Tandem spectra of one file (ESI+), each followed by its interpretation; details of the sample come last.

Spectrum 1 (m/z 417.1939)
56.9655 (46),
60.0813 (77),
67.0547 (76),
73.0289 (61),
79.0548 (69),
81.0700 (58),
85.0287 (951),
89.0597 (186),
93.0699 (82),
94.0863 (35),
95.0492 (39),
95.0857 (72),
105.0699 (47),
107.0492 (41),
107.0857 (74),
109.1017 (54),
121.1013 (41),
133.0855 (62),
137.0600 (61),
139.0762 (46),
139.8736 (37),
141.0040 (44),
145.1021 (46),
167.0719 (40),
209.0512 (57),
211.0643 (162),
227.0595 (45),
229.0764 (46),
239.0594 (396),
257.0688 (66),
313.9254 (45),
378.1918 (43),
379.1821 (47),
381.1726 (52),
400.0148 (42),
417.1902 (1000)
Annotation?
Ranked ion formulas (unconfirmed): C21H29N4O3S+ (score 0.10, explains 100%). Fragments with one fitting formula: 109.1017 C8H13+, 107.0857 C8H11+, 95.0857 C7H11+, 93.0699 C7H9+, 89.0597 C4H9O2+, 85.0287 C4H5O2+, 81.0700 C6H9+, 79.0548 C6H7+, 73.0289 C3H5O2+, 67.0547 C5H7+, 60.0813 C3H10N+. Commonly read as 89.0597 (polyethylene glycol unit), 85.0287 (the acylcarnitine marker), though other structures fit. Eluted at 3.4 min.

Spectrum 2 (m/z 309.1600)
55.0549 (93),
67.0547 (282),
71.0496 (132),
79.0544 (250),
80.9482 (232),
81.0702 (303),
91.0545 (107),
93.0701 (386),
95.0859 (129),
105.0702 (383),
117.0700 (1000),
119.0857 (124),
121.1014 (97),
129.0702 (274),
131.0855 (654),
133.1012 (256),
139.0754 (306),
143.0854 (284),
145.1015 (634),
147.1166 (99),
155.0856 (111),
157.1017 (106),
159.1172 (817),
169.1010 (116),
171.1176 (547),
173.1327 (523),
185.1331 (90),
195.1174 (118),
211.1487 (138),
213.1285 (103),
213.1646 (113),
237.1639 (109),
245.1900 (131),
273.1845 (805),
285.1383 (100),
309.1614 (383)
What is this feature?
Ion formula probably C18H26ClO2+. (p = 0.69). Eluted at 3.8 min.
Assigned peaks: 309.1614 C18H26ClO2+ precursor; 273.1845 C18H25O2+; 245.1900 C17H25O+; 237.1639 C18H21+; 213.1646 C16H21+; 213.1285 C15H17O+; 211.1487 C16H19+; 195.1174 C15H15+; 185.1331 C14H17+; 173.1327 C13H17+; 171.1176 C13H15+; 169.1010 C13H13+; 159.1172 C12H15+; 157.1017 C12H13+; 155.0856 C12H11+; 147.1166 C11H15+; 145.1015 C11H13+; 143.0854 C11H11+; 139.0754 C8H11O2+; 133.1012 C10H13+; 131.0855 C10H11+; 129.0702 C10H9+; 121.1014 C9H13+; 119.0857 C9H11+; 117.0700 C9H9+; 105.0702 C8H9+; 95.0859 C7H11+; 93.0701 C7H9+; 91.0545 C7H7+; 81.0702 C6H9+; 79.0544 C6H7+; 71.0496 C4H7O+; 67.0547 C5H7+; 55.0549 C4H7+

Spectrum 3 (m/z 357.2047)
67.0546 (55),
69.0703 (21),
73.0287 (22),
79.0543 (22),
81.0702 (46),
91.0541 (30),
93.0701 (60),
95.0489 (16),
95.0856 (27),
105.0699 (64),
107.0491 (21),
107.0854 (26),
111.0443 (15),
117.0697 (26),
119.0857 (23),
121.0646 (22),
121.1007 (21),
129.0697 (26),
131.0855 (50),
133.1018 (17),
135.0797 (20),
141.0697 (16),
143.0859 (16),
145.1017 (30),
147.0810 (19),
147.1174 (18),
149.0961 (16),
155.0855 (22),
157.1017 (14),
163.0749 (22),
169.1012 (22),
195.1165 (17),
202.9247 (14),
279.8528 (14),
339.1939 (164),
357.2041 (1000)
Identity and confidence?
Ion formula C22H29O4+; adduct and structure open. A better scan would help confirm this. (p = 0.94). Eluted at 3.8 min.
Assigned peaks: 357.2041 C22H29O4+ precursor; 339.1939 C22H27O3+; 195.1165 C15H15+; 169.1012 C13H13+; 163.0749 C10H11O2+; 157.1017 C12H13+; 155.0855 C12H11+; 149.0961 C10H13O+; 147.1174 C11H15+; 147.0810 C10H11O+; 145.1017 C11H13+; 143.0859 C11H11+; 141.0697 C11H9+; 135.0797 C9H11O+; 133.1018 C10H13+; 131.0855 C10H11+; 129.0697 C10H9+; 121.1007 C9H13+; 121.0646 C8H9O+; 119.0857 C9H11+; 117.0697 C9H9+; 111.0443 C6H7O2+; 107.0854 C8H11+; 107.0491 C7H7O+; 105.0699 C8H9+; 95.0856 C7H11+; 95.0489 C6H7O+; 93.0701 C7H9+; 91.0541 C7H7+; 81.0702 C6H9+; 79.0543 C6H7+; 73.0287 C3H5O2+; 69.0703 C5H9+; 67.0546 C5H7+

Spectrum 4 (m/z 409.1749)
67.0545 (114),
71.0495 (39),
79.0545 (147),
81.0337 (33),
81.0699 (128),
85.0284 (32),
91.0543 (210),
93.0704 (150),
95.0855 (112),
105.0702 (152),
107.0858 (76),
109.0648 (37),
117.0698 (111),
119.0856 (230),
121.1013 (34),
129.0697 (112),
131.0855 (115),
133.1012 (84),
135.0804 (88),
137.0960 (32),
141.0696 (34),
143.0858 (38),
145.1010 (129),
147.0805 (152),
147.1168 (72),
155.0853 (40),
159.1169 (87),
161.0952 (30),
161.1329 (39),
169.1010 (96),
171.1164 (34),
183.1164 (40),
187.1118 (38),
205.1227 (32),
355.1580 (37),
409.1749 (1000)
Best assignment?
Ion formula probably C21H26N2NaO5+. Another ion of the same compound would help confirm this. (p = 0.68). Eluted at 3.8 min.
Assigned peaks: 409.1749 C21H26N2NaO5+ precursor; 205.1227 C13H17O2+; 187.1118 C13H15O+; 183.1164 C14H15+; 171.1164 C13H15+; 169.1010 C13H13+; 161.1329 C12H17+; 161.0952 C11H13O+; 159.1169 C12H15+; 155.0853 C12H11+; 147.1168 C11H15+; 147.0805 C10H11O+; 145.1010 C11H13+; 143.0858 C11H11+; 141.0696 C11H9+; 137.0960 C9H13O+; 135.0804 C9H11O+; 133.1012 C10H13+; 131.0855 C10H11+; 129.0697 C10H9+; 121.1013 C9H13+; 119.0856 C9H11+; 117.0698 C9H9+; 109.0648 C7H9O+; 107.0858 C8H11+; 105.0702 C8H9+; 95.0855 C7H11+; 93.0704 C7H9+; 91.0543 C7H7+; 85.0284 C4H5O2+; 81.0699 C6H9+; 81.0337 C5H5O+; 79.0545 C6H7+; 71.0495 C4H7O+; 67.0545 C5H7+

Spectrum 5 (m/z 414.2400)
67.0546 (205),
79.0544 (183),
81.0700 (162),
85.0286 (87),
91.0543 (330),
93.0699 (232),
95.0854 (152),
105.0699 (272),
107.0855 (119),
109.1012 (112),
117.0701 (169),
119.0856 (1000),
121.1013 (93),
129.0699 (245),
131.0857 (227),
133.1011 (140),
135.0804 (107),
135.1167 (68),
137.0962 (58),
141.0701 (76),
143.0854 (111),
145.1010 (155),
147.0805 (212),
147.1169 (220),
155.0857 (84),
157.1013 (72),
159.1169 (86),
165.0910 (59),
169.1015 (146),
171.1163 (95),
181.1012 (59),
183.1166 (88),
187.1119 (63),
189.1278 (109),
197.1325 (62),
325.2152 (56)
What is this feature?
Ranked ion formulas (unconfirmed): C21H37NO5P+ (score 0.15, explains 100%). Fragments with one fitting formula: 169.1015 C13H13+, 159.1169 C12H15+, 157.1013 C12H13+, 155.0857 C12H11+, 147.1169 C11H15+, 145.1010 C11H13+, 143.0854 C11H11+, 141.0701 C11H9+, 135.1167 C10H15+, 133.1011 C10H13+, 131.0857 C10H11+, 129.0699 C10H9+, 121.1013 C9H13+, 119.0856 C9H11+, 117.0701 C9H9+, 109.1012 C8H13+, 107.0855 C8H11+, 105.0699 C8H9+, 95.0854 C7H11+, 93.0699 C7H9+, 91.0543 C7H7+, 85.0286 C4H5O2+, 81.0700 C6H9+, 79.0544 C6H7+, 67.0546 C5H7+. Commonly read as 91.0543 (benzyl or tropylium), though other structures fit. Eluted at 4.0 min.

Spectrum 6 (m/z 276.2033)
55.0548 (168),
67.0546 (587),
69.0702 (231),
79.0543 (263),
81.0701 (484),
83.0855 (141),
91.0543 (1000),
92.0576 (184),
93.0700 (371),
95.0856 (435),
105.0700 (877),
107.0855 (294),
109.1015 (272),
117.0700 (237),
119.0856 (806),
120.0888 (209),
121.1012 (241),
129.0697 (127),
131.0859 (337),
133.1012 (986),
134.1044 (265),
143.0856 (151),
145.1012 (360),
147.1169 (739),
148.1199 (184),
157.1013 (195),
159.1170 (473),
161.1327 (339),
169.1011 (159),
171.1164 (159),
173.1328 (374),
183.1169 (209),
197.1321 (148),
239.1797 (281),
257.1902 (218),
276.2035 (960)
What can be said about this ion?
Ion formula C18H27O2+; adduct and structure open. The selected precursor is its M+1 isotope peak. (p = 0.90). Eluted at 4.1 min.

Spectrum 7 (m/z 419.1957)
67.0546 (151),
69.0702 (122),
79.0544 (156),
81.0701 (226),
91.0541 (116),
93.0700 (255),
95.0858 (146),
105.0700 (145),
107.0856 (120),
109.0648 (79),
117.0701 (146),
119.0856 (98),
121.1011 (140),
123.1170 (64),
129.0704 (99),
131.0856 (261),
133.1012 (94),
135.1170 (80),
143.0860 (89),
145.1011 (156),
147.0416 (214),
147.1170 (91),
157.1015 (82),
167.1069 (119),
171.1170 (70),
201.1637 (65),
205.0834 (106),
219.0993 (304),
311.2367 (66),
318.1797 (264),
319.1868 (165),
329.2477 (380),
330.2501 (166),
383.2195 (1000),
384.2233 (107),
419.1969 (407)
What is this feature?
Precursor loses HCl to 383.2195. Fragments with one fitting formula: 171.1170 C13H15+, 157.1015 C12H13+, 147.1170 C11H15+, 145.1011 C11H13+, 143.0860 C11H11+, 135.1170 C10H15+, 133.1012 C10H13+, 131.0856 C10H11+, 129.0704 C10H9+, 123.1170 C9H15+, 121.1011 C9H13+, 119.0856 C9H11+, 117.0701 C9H9+, 107.0856 C8H11+, 105.0700 C8H9+, 95.0858 C7H11+, 93.0700 C7H9+, 91.0541 C7H7+, 81.0701 C6H9+, 79.0544 C6H7+, 69.0702 C5H9+, 67.0546 C5H7+. Eluted at 4.3 min.

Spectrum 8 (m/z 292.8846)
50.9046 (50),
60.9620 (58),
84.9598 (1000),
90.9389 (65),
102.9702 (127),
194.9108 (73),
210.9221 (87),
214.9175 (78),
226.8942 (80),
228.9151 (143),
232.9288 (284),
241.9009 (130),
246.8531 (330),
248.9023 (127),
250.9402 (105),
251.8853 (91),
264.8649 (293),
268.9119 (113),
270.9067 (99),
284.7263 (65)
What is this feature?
Reads as inorganic or metal-containing ion. (p = 0.80). Eluted at 8.4 min.

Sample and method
Source given for the study: environmental samples
MS platform: Q Exactive
Preparation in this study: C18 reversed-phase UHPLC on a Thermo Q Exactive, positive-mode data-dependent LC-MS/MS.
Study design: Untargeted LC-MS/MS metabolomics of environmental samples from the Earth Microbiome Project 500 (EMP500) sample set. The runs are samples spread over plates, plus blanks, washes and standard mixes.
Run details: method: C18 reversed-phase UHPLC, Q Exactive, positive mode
Title: EMP 500 Metabolomics
MassIVE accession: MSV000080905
